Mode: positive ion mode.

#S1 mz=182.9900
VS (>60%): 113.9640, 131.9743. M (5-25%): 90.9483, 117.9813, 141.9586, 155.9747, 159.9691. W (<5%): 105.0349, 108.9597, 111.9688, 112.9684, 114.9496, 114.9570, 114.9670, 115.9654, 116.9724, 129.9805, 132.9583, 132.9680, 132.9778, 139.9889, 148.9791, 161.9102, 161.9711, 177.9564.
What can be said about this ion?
Likely inorganic or metal-containing ion. Confidence 0.80. Retention time: 0.1 min.

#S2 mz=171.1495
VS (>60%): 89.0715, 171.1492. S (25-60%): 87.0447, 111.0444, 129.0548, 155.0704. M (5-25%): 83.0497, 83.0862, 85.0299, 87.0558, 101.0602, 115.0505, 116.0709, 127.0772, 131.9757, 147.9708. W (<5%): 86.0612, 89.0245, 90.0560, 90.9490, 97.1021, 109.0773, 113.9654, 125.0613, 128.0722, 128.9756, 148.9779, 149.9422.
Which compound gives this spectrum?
Tentative composition C9H19N2O+. Retention time: 0.1 min.

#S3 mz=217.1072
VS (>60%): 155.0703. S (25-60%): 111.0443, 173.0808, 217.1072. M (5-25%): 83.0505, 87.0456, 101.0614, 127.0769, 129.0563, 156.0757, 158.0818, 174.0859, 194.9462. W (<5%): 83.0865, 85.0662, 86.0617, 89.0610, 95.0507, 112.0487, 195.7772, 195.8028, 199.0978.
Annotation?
Tentative composition C9H14N4NaO+. A better scan would help confirm this. Retention time: 0.1 min.

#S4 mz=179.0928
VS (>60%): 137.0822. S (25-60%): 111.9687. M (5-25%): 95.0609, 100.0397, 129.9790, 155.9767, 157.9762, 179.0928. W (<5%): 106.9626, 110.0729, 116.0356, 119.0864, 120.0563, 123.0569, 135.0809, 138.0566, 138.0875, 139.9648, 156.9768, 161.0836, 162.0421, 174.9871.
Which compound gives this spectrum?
Tentative composition C8H11N4O+. Confidence 0.80. Retention time: 0.2 min.
Assigned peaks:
m/z 95.0609 C5H7N2+ loss of C3H4N2O
m/z 137.0822 C6H9N4+ loss of C2H2O
m/z 179.0928 C8H11N4O+ (precursor)

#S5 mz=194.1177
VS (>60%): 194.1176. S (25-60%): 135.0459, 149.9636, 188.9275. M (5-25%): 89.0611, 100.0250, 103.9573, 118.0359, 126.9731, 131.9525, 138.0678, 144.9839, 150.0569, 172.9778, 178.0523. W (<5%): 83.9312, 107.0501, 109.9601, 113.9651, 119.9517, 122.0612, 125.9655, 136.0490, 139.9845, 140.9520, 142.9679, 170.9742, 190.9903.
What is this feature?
Tentative composition C11H16NO2+. Some main peaks are unassigned, so the spectrum may be mixed. Retention time: 0.2 min.

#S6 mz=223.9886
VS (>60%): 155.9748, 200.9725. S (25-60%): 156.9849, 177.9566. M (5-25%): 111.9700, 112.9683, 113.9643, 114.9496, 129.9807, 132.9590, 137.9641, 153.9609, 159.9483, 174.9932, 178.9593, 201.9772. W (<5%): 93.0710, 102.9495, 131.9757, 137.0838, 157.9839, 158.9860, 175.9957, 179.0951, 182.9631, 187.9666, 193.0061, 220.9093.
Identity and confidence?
Likely inorganic or metal-containing ion. Confidence 0.80. Retention time: 0.2 min.

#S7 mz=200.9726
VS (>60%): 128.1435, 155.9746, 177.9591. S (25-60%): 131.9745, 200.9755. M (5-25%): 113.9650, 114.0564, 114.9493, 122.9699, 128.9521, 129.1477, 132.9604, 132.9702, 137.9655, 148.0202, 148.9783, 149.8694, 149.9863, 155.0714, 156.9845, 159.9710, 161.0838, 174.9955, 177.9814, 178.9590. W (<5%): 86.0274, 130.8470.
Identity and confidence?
Likely inorganic or metal-containing ion. Confidence 0.80. Retention time: 0.2 min.

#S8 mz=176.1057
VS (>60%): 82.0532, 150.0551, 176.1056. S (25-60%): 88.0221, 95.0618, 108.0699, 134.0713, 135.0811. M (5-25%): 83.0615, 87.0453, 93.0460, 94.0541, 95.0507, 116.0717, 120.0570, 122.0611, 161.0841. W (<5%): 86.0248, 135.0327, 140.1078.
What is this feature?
Small ions: 140.1078 C8H14NO+, 134.0713 C7H8N3+, 116.0717 C5H10NO2+. Retention time: 0.2 min.

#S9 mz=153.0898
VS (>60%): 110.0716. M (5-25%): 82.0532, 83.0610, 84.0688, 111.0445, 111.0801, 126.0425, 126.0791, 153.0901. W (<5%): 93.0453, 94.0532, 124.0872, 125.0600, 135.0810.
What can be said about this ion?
Losses from the precursor: C2H2O to 111.0801. Small ions: 111.0445 C6H7O2+, 110.0716 C5H8N3+, 83.0610 C4H7N2+. Retention time: 0.2 min.

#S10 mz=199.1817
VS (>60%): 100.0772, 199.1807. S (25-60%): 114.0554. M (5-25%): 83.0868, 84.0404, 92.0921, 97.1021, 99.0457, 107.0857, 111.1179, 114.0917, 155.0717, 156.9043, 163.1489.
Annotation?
Tentative composition C11H23N2O+. The call may need more than this one scan. Some main peaks are unassigned, so the spectrum may be mixed. Retention time: 0.4 min.

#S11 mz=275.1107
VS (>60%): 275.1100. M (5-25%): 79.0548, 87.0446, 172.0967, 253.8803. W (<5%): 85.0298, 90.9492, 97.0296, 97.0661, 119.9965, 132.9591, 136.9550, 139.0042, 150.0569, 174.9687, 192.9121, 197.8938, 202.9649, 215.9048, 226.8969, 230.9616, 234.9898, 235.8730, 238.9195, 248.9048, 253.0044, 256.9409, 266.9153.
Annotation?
Small ions: 87.0446 C4H7O2+, 79.0548 C6H7+. Retention time: 0.5 min.

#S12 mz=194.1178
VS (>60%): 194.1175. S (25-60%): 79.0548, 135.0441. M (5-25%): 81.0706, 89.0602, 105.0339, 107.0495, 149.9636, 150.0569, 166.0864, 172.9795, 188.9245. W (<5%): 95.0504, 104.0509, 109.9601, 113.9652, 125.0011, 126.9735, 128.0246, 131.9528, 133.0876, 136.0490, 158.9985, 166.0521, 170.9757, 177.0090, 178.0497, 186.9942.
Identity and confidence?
Ion C11H16NO2+, likely [M+H]+ of C11H15NO2; structure open. Confidence 0.79. Retention time: 0.5 min.
Assigned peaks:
m/z 79.0548 C6H7+
m/z 81.0706 C6H9+
m/z 95.0504 C6H7O+ loss of C5H9NO
m/z 105.0339 C7H5O+ loss of C4H11NO
m/z 107.0495 C7H7O+ loss of C4H9NO
m/z 135.0441 C8H7O2+ loss of C3H9N
m/z 166.0864 C9H12NO2+ loss of C2H4
m/z 194.1175 C11H16NO2+ (precursor)

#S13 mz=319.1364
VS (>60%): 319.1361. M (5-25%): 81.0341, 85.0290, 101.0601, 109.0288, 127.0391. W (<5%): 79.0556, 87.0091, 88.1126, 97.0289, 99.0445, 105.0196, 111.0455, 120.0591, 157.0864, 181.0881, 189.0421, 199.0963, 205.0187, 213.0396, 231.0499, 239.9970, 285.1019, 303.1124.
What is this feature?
Small ions: 157.0864 C8H13O3+, 109.0288 C6H5O2+, 101.0601 C5H9O2+, 99.0445 C5H7O2+, 97.0289 C5H5O2+, 88.1126 C5H14N+, 85.0290 C4H5O2+, 81.0341 C5H5O+. Retention time: 0.6 min.

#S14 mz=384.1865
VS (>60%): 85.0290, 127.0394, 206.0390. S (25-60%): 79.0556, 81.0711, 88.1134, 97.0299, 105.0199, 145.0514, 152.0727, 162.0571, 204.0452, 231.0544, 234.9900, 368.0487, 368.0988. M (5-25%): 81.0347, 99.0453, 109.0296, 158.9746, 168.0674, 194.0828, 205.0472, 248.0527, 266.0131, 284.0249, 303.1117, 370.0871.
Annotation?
Tentative composition C15H30NO10+. Retention time: 0.6 min.

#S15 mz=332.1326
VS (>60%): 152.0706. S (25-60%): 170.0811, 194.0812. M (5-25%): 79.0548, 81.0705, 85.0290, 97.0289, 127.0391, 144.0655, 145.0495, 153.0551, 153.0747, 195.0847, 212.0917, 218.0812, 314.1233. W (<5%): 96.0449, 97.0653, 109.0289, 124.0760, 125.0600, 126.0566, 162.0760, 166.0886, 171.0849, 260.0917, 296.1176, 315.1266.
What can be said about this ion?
Tentative composition C14H22NO8+. This ion alone may not settle the call. Confidence 0.52. Retention time: 0.6 min.
Assigned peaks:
m/z 79.0548 C6H7+
m/z 81.0705 C6H9+
m/z 85.0290 C4H5O2+
m/z 97.0289 C5H5O2+
m/z 127.0391 C6H7O3+
m/z 144.0655 C6H10NO3+
m/z 145.0495 C6H9O4+
m/z 152.0706 C8H10NO2+
m/z 153.0551 C8H9O3+
m/z 170.0811 C8H12NO3+
m/z 194.0812 C10H12NO3+
m/z 212.0917 C10H14NO4+
m/z 218.0812 C12H12NO3+
m/z 314.1233 C14H20NO7+ loss of H2O

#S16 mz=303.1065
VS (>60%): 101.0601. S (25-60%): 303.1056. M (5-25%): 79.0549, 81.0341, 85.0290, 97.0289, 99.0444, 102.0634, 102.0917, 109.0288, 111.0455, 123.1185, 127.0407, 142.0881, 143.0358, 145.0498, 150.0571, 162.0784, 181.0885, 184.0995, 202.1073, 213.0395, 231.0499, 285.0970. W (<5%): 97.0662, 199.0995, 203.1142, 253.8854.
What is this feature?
Losses from the precursor: H2O to 285.0970. Small ions: 109.0288 C6H5O2+, 102.0917 C5H12NO+, 101.0601 C5H9O2+, 99.0444 C5H7O2+, 97.0289 C5H5O2+, 85.0290 C4H5O2+, 81.0341 C5H5O+, 79.0549 C6H7+. Retention time: 0.6 min.

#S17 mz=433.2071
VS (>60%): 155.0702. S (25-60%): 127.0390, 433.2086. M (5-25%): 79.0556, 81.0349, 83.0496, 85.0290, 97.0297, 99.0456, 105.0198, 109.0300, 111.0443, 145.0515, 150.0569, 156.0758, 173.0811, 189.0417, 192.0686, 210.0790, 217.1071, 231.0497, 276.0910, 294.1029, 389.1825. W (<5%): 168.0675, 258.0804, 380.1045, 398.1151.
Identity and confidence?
[M+H]+ of C20H32O10; best candidate, uncertain: 1,4,7,14,17,20-hexaoxacyclohexacosane-8,13,21,26-tetrone, O=C1CCCCC(=O)OCCOCCOC(=O)CCCCC(=O)OCCOCCO1. A better scan would help confirm this. Confidence 0.61. Retention time: 0.6 min.
Assigned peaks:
m/z 83.0496 C5H7O+
m/z 85.0290 C4H5O2+
m/z 111.0443 C6H7O2+
m/z 127.0390 C6H7O3+
m/z 155.0702 C8H11O3+
m/z 173.0811 C8H13O4+
m/z 217.1071 C10H17O5+
m/z 231.0497 C9H11O7+
m/z 389.1825 C18H29O9+ loss of C2H4O
m/z 433.2086 C20H33O10+ (precursor)
Candidates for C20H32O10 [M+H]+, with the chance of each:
1,4,7,14,17,20-hexaoxacyclohexacosane-8,13,21,26-tetrone, O=C1CCCCC(=O)OCCOCCOC(=O)CCCCC(=O)OCCOCCO1 0.61
something else 0.39

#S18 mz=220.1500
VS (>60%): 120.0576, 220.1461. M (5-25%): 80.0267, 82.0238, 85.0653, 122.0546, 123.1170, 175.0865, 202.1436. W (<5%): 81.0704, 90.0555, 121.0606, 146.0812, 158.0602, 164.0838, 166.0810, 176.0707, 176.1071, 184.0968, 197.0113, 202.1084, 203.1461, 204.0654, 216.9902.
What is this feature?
Small ions: 85.0653 C5H9O+. Retention time: 0.6 min.

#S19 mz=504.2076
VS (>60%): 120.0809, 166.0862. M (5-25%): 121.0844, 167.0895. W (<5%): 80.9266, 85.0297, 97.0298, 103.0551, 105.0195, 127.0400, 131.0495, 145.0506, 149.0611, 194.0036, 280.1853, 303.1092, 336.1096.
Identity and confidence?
Tentative composition C22H34NO12+. Confidence 0.77. Retention time: 0.6 min.
Assigned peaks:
m/z 85.0297 C4H5O2+
m/z 120.0809 C8H10N+
m/z 166.0862 C9H12NO2+

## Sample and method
Species: Zea mays
Instrument: Q-Exactive
This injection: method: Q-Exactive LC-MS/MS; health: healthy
Data set: 3D-Maize I
Tags: Maize, Metabolomics, LC-MS/MS
